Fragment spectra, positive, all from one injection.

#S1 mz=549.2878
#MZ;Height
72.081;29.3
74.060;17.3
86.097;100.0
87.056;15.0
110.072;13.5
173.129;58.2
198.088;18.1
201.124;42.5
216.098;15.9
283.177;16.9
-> By mass alone: 87.056 C3H7N2O+, 86.097 C5H12N+, 74.060 C3H8NO+, 72.081 C4H10N+. No confident formula. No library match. Eluted at 57 s.

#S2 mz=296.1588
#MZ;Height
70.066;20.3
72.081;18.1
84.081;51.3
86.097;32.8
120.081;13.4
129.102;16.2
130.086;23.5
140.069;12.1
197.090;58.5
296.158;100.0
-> Likely formula C12H23N3O4 ([M+Na]+, ion C12H23N3NaO4+). Eluted at 54 s.
Peak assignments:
- 296.158 precursor
- 197.090 C7H14N2NaO3+ (C5H9NO lost)
- 140.069 C5H11NNaO2+
- 130.086 C6H12NO2+
- 129.102 C6H13N2O+
- 86.097 C5H12N+
- 84.081 C5H10N+
- 72.081 C4H10N+
- 70.066 C4H8N+

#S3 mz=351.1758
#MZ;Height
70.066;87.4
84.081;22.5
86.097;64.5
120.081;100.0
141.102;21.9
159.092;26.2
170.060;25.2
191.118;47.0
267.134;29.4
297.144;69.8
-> Tentative composition C14H27N2O8+. Eluted at 54 s.
Peak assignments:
- 297.144 C14H21N2O5+ (3 H2O lost)
- 267.134 C13H19N2O4+ (CH8O4 lost)
- 191.118 C11H15N2O+
- 170.060 C11H8NO+
- 159.092 C10H11N2+
- 141.102 C7H13N2O+
- 86.097 C5H12N+
- 84.081 C5H10N+
- 70.066 C4H8N+

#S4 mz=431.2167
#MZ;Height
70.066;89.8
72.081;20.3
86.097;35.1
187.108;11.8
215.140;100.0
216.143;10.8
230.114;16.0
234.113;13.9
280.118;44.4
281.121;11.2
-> By mass alone: 86.097 C5H12N+, 72.081 C4H10N+, 70.066 C4H8N+. Tentative formulas, best first: C23H31N2O6+ (score 0.23, explains 89%). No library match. Eluted at 54 s.

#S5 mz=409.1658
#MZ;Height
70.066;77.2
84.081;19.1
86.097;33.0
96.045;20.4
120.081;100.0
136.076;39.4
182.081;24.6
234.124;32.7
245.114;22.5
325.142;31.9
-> By mass alone: 136.076 C8H10NO+, 86.097 C5H12N+, 84.081 C5H10N+, 70.066 C4H8N+. No confident formula. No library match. Eluted at 56 s.

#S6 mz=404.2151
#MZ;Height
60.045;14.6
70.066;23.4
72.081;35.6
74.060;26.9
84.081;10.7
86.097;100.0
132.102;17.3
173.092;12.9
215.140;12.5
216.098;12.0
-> By mass alone: 173.092 C7H13N2O3+, 86.097 C5H12N+, 84.081 C5H10N+, 74.060 C3H8NO+, 72.081 C4H10N+, 70.066 C4H8N+, 60.045 C2H6NO+. Tentative formulas, best first: C16H30N5O7+ (score 0.20, explains 100%). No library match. Eluted at 55 s.

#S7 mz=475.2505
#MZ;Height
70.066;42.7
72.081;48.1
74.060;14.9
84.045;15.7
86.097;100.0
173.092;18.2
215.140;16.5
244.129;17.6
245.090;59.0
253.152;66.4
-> Tentative composition C18H39N2O12+. This ion alone may not settle the call. Eluted at 57 s.
Peak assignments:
- 245.090 C10H15NO6+•
- 215.140 C10H19N2O3+
- 173.092 C7H13N2O3+
- 86.097 C5H12N+
- 84.045 C4H6NO+
- 74.060 C3H8NO+
- 72.081 C4H10N+
- 70.066 C4H8N+

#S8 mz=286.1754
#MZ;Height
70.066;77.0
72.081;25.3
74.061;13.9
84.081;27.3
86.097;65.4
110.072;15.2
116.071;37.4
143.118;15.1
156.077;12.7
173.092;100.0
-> [M+H]+ of C13H23N3O4; a weak lead is CC(C)CC(N)C(=O)NCC(=O)N1CCCC1C(=O)O or something close to it. Eluted at 55 s.
Candidates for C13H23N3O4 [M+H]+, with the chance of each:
- Ile-Gly-Pro, CCC(C)C(N)C(=O)NCC(=O)N1CCCC1C(=O)O, p=10%
- CC(C)CC(N)C(=O)NCC(=O)N1CCCC1C(=O)O, p=8%
- something else, p=82%
Peak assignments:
- 173.092 C7H13N2O3+
- 156.077 C6H10N3O2+
- 143.118 C7H15N2O+
- 116.071 C5H10NO2+
- 110.072 C5H8N3+
- 86.097 C5H12N+
- 84.081 C5H10N+
- 74.061 C3H8NO+
- 72.081 C4H10N+
- 70.066 C4H8N+

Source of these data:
Species: Mus musculus
Instrument: Q Exactive
Preparation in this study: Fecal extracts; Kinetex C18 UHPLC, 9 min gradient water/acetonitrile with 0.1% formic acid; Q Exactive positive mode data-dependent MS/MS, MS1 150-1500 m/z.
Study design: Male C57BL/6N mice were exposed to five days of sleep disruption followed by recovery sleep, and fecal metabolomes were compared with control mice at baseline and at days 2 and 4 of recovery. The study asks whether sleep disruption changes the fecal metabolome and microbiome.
Sample metadata: method: C18 UHPLC, Q Exactive, positive mode; material: feces; strain: C57BL/6N
Title: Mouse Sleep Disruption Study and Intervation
